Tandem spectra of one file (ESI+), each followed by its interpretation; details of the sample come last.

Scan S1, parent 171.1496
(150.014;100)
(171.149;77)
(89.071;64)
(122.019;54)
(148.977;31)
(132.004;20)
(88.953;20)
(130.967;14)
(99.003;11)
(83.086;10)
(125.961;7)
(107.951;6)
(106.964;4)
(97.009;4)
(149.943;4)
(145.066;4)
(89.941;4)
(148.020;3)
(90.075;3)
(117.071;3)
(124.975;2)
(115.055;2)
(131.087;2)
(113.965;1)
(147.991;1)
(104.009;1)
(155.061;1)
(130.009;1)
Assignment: Tentative composition C9H19N2O+. The call may need more than this one scan. Some main peaks are unassigned, so the spectrum may be mixed. tR 3.2 min.

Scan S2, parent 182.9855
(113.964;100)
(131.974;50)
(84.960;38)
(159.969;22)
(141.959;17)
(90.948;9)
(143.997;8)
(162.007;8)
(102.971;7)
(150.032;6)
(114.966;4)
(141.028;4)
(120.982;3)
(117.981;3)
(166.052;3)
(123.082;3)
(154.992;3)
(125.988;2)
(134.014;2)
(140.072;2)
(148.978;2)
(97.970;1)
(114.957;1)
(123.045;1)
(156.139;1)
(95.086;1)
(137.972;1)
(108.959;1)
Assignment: Likely inorganic or metal-containing ion. Estimated probability 0.80. tR 3.2 min.

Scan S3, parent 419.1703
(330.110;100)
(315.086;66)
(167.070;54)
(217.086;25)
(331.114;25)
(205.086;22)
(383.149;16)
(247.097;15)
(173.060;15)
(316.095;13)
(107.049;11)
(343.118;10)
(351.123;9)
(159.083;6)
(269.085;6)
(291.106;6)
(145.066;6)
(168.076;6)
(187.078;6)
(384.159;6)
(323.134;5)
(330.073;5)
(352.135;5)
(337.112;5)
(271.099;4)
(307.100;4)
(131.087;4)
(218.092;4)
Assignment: [M+H]+ of C22H26O8; probably syringaresinol, COc1cc(C2OCC3C(c4cc(OC)c(O)c(OC)c4)OCC23)cc(OC)c1O or a near isomer. Estimated probability 0.80. tR 3.3 min.
Peak formulas, by exact mass: 383.149 C22H23O6+ loss of 2 H2O; 351.123 C21H19O5+ loss of CH8O3; 343.118 C19H19O6+ loss of C3H8O2; 330.110 C18H18O6+•; 316.095 C17H16O6+•; 315.086 C17H15O6+ loss of C5H12O2; 291.106 C12H19O8+ loss of C10H8; 247.097 C14H15O4+ loss of C8H12O4; 217.086 C13H13O3+; 205.086 C12H13O3+; 173.060 C11H9O2+; 167.070 C9H11O3+; 107.049 C7H7O+
Possible structures for C22H26O8 [M+H]+ (probability): 0.42 syringaresinol, COc1cc(C2OCC3C(c4cc(OC)c(O)c(OC)c4)OCC23)cc(OC)c1O; 0.58 something else

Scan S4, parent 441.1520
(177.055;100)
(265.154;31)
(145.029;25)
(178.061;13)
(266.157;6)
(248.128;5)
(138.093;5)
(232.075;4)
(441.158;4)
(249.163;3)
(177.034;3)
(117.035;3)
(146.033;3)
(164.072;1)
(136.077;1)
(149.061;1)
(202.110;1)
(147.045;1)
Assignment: Tentative composition C22H26NaO8+. A better scan would help confirm this. Estimated probability 0.78. tR 3.3 min.
Peak formulas, by exact mass: 265.154 C17H22NaO+ loss of C5H4O7; 177.055 C10H9O3+; 145.029 C9H5O2+

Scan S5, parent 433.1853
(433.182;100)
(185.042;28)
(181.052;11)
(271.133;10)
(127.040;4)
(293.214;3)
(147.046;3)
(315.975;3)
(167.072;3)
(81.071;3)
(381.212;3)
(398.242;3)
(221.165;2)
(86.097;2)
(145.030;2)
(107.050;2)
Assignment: Tentative composition C21H30NaO8+. Estimated probability 0.51. tR 3.3 min.
Peak formulas, by exact mass: 433.182 C21H30NaO8+ precursor; 271.133 C17H19O3+ loss of C4H11NaO5; 185.042 C6H10NaO5+; 145.030 C9H5O2+; 127.040 C6H7O3+; 107.050 C7H7O+; 81.071 C6H9+

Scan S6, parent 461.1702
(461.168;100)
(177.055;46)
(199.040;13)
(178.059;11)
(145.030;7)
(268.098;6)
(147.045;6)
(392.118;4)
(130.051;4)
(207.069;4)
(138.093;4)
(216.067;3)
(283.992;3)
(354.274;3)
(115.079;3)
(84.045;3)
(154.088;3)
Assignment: Likely formula C24H26N2O6 ([M+Na]+, ion C24H26N2NaO6+). Class: Cinnamic acids and derivatives. Estimated probability 0.76. tR 3.3 min.
Peak formulas, by exact mass: 461.168 C24H26N2NaO6+ precursor; 268.098 C16H14NO3+ loss of C8H12NNaO3; 216.067 C12H10NO3+; 199.040 C12H7O3+; 177.055 C10H9O3+; 147.045 C9H7O2+; 84.045 C4H6NO+
Possible structures for C24H26N2O6 [M+Na]+ (probability): 0.10 COc1cc(C=CC(=O)NCC=CCNC(=O)C=Cc2ccc(O)c(OC)c2)ccc1O (in silico); 0.05 COc1cc(C=CC(=O)NC2CCC2NC(=O)C=Cc2ccc(O)c(OC)c2)ccc1O (in silico); 0.04 COc1ccc(C=CC(=O)NC2CC(NC(=O)C=Cc3ccc(OC)c(O)c3)C2)cc1O; 0.03 COc1cc(C=CC(=O)N2CCN(C(=O)C=Cc3ccc(O)c(OC)c3)CC2)ccc1O; 0.78 something else

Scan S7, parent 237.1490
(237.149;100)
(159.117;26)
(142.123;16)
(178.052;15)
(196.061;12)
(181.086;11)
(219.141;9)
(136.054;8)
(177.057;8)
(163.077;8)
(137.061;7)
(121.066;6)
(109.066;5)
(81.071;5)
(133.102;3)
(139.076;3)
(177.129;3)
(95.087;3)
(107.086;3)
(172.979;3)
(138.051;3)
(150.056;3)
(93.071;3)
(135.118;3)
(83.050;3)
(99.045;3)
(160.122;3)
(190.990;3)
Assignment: Likely formula C14H20O3 ([M+H]+, ion C14H21O3+). tR 3.3 min.

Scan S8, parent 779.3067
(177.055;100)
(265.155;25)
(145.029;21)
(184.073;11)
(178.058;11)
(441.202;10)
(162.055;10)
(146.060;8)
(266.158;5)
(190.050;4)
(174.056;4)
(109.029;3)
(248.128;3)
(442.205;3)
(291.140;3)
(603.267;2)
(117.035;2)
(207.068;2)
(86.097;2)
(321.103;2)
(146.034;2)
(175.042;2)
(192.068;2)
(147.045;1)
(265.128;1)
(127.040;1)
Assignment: Likely formula C40H46N2O14 ([M+H]+, ion C40H47N2O14+). A better scan would help confirm this. Estimated probability 0.78. tR 3.4 min.
Peak formulas, by exact mass: 441.202 C24H29N2O6+; 265.155 C14H21N2O3+; 190.050 C10H8NO3+; 184.073 C9H12O4+•; 177.055 C10H9O3+; 162.055 C9H8NO2+; 146.060 C9H8NO+; 145.029 C9H5O2+

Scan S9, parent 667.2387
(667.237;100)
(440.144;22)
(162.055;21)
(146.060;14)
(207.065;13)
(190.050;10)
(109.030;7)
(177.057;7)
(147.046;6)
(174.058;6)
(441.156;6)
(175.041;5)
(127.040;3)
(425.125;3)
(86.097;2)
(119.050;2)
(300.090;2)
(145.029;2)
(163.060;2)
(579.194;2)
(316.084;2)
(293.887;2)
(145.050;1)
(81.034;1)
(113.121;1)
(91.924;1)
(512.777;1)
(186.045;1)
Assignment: Composition C33H40NaO13+; not identified further. A better scan would help confirm this. tR 3.4 min.

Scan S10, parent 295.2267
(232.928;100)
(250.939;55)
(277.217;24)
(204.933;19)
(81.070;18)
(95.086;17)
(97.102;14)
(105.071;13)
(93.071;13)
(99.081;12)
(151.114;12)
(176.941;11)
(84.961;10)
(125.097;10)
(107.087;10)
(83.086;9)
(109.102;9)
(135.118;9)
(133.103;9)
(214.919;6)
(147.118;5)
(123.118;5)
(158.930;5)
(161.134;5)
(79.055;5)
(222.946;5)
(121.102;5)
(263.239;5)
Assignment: Tentative composition C18H31O3+. Some main peaks are unassigned, so the spectrum may be mixed. tR 3.4 min.

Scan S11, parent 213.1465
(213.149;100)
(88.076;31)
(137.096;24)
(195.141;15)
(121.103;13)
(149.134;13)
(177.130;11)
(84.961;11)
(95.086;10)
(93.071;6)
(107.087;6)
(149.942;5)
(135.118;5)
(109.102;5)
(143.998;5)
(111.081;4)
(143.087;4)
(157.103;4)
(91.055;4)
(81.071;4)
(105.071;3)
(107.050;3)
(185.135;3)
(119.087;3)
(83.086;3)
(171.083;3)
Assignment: Likely formula C12H20O3 ([M+H]+, ion C12H21O3+). tR 3.4 min.

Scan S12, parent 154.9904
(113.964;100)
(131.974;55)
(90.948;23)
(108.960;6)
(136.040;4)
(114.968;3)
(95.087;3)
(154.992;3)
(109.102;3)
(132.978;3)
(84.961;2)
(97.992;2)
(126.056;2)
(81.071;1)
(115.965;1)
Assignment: Likely inorganic or metal-containing ion. Estimated probability 0.80. tR 3.4 min.

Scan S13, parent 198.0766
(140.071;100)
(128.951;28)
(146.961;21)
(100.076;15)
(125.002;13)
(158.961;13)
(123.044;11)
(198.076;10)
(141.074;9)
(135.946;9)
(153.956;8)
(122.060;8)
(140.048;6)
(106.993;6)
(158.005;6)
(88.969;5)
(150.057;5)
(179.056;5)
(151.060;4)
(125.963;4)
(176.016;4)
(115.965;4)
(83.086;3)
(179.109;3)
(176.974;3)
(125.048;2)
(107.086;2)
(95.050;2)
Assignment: Tentative composition C9H12NO4+. The call may need more than this one scan. Estimated probability 0.75. tR 3.4 min.
Peak formulas, by exact mass: 198.076 C9H12NO4+ precursor; 140.071 C7H10NO2+ loss of C2H2O2; 123.044 C7H7O2+ loss of C2H5NO2; 122.060 C7H8NO+ loss of C2H4O3; 100.076 C5H10NO+ loss of C4H2O3
Possible structures for C9H11NO4 [M+H]+ (probability): 0.12 2-hydroxy-N-(2-hydroxy-4-methoxyphenyl)acetamide, COc1ccc(NC(=O)CO)c(O)c1; 0.88 something else

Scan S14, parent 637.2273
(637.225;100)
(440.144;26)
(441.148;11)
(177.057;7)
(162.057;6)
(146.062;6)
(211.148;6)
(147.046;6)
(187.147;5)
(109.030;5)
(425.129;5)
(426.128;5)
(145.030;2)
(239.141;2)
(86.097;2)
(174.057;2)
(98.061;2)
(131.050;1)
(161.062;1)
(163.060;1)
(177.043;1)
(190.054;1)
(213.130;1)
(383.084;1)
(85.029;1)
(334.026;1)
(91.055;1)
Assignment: Likely formula C32H38O12 ([M+Na]+, ion C32H38NaO12+). Estimated probability 0.89. tR 3.4 min.
Peak formulas, by exact mass: 637.225 C32H38NaO12+ precursor; 239.141 C15H20NaO+; 211.148 C16H19+; 131.050 C9H7O+; 85.029 C4H5O2+
Possible structures for C32H38O12 [M+Na]+ (probability): 0.44 buddlenol C, COc1cc(C(O)C(CO)Oc2c(OC)cc(C3OCC4C(c5cc(OC)c(O)c(OC)c5)OCC34)cc2OC)ccc1O; 0.04 COc1cc(C(O)C(OC)Oc2c(OC)cc(C3OCC4C(c5cc(OC)c(O)c(OC)c5)OCC34)cc2OC)ccc1O; 0.04 COc1cc(C(O)C(CO)Oc2c(OC)cc(C3OC(c4cc(OC)c(O)c(OC)c4)C4COCC34)cc2OC)ccc1O; 0.04 COc1cc(C2OCC3C(c4cc(OC)c(OC(CO)C(O)c5cccc(O)c5OC)c(OC)c4)OCC23)cc(OC)c1O; 0.03 COc1ccc(C(O)C(CO)Oc2c(OC)cc(C3OCC4C(c5cc(OC)c(O)c(OC)c5)OCC34)cc2OC)cc1O; 0.41 something else

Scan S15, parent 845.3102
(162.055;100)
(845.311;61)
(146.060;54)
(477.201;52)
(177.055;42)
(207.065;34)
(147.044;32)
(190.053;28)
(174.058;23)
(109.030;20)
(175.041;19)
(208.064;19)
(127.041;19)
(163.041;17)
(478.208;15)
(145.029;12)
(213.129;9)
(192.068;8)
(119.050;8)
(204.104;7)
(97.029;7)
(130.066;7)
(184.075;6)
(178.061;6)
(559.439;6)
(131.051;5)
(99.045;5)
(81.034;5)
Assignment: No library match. Formula: undetermined. Low-mass fragments fit 99.045 C5H7O2+, 97.029 C5H5O2+. tR 3.4 min.

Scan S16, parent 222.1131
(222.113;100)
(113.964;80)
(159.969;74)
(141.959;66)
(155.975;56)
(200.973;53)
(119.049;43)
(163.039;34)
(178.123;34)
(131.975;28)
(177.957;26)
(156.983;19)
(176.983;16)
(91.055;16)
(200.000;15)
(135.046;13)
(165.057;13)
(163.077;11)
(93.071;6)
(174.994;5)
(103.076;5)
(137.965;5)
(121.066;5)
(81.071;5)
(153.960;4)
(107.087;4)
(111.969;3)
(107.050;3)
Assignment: Composition C12H16NO3+; not identified further. A better scan would help confirm this. Some main peaks are unassigned, so the spectrum may be mixed. tR 3.5 min.

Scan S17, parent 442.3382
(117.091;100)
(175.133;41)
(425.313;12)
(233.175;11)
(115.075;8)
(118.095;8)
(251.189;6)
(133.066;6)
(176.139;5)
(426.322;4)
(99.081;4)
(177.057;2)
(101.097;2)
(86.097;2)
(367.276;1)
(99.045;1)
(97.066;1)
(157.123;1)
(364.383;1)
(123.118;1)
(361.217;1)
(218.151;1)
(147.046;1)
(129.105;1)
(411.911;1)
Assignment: [M+NH4]+ of C21H44O8, probably PPG (7), CC(O)COC(C)COC(C)COC(C)COC(C)COC(C)COC(C)CO. Class: Organooxygen compounds. Estimated probability 0.75. tR 3.5 min.
Peak formulas, by exact mass: 425.313 C21H45O8+ loss of NH3; 233.175 C12H25O4+; 175.133 C9H19O3+; 117.091 C6H13O2+; 115.075 C6H11O2+
Possible structures for C21H44O8 [M+NH4]+ (probability): 0.75 PPG (7), CC(O)COC(C)COC(C)COC(C)COC(C)COC(C)COC(C)CO; 0.04 CC(O)COCC(C)OCC(C)OCC(C)OCC(C)OCC(C)OCC(C)O; 0.21 something else

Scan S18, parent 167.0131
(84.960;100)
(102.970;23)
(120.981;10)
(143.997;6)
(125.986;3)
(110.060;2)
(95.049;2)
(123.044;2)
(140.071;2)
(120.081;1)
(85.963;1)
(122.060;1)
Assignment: Likely inorganic or metal-containing ion. Estimated probability 0.80. tR 3.6 min.

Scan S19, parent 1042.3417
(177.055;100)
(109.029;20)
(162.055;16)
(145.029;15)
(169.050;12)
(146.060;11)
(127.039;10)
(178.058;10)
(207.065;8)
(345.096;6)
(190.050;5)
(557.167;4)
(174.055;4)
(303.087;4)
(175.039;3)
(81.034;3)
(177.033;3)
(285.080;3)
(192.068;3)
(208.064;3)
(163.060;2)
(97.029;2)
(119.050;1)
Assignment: Tentative composition C46H60NO26+. Estimated probability 0.61. tR 3.6 min.
Peak formulas, by exact mass: 345.096 C18H17O7+; 207.065 C11H11O4+; 190.050 C10H8NO3+; 177.055 C10H9O3+; 174.055 C10H8NO2+; 169.050 C8H9O4+; 162.055 C9H8NO2+; 145.029 C9H5O2+; 127.039 C6H7O3+; 109.029 C6H5O2+

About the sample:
Sample origin: Zea mays
Acquired on: Q-Exactive
Preparation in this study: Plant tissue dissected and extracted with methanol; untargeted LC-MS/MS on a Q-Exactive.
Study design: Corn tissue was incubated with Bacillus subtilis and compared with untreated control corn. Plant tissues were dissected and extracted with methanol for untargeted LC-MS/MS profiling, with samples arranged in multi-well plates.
Material: corn plant tissue
Extract: methanol
Treatment: untreated control
Project: Corn-Bacillus Interaction V
Accession: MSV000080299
